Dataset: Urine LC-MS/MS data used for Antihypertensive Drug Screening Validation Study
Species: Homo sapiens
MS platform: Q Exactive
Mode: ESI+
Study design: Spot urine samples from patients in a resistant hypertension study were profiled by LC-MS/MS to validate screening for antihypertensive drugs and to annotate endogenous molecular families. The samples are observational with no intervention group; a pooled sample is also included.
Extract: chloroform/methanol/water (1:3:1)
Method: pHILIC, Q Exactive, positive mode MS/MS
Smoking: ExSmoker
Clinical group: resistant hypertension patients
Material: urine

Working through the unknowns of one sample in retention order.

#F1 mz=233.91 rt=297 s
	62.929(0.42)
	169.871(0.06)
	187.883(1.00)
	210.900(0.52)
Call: Likely inorganic or metal-containing ion. (p = 0.80)

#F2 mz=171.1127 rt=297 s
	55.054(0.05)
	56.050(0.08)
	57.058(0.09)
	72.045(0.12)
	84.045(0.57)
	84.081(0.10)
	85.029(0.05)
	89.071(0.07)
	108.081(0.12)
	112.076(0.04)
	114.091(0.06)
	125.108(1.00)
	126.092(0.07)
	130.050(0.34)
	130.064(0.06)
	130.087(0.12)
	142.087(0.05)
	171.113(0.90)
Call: Fragments with one fitting formula: 142.087 C7H12NO2+, 130.087 C6H12NO2+, 126.092 C7H12NO+, 125.108 C7H13N2+, 114.091 C6H12NO+, 108.081 C7H10N+, 89.071 C3H9N2O+, 84.081 C5H10N+, 84.045 C4H6NO+, 72.045 C3H6NO+, 56.050 C3H6N+. Often a marker: 84.045 (glutamate or glutamine fragment); isomers are possible.

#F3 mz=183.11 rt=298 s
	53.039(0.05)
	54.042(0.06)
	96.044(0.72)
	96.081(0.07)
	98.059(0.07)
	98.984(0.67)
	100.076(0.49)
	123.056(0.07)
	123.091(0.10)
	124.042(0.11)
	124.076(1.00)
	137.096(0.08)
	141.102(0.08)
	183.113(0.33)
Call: Fragments with one fitting formula: 141.102 C7H13N2O+, 100.076 C5H10NO+.

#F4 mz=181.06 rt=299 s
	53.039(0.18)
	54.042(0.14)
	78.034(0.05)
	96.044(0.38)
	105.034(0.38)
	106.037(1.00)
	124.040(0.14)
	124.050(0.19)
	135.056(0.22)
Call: Fragments with one fitting formula: 124.040 C6H6NO2+, 96.044 C5H6NO+, 78.034 C5H4N+, 53.039 C4H5+.

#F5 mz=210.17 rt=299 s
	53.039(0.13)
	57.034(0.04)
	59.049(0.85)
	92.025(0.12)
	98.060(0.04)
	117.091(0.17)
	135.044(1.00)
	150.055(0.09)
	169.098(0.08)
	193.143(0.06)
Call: No annotation.

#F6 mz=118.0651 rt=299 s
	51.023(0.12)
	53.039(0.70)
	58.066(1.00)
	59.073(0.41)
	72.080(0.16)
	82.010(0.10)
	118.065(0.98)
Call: Fragments with one fitting formula: 51.023 C4H3+.

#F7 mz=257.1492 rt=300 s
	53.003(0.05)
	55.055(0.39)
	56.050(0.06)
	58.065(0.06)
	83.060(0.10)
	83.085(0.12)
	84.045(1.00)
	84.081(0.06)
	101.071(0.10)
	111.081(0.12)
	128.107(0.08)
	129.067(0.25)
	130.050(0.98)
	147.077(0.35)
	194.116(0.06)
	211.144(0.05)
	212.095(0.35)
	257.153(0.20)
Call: Fragments with one fitting formula: 130.050 C5H8NO3+, 128.107 C7H14NO+, 111.081 C7H11O+, 101.071 C4H9N2O+, 84.081 C5H10N+, 84.045 C4H6NO+, 83.085 C6H11+, 83.060 C4H7N2+, 58.065 C3H8N+, 56.050 C3H6N+. Often a marker: 84.045 (glutamate or glutamine fragment); isomers are possible.

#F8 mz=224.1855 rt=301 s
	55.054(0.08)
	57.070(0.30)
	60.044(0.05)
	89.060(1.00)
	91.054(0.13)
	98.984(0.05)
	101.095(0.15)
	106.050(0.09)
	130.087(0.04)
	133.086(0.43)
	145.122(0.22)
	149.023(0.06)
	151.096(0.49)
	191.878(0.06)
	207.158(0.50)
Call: No annotation.
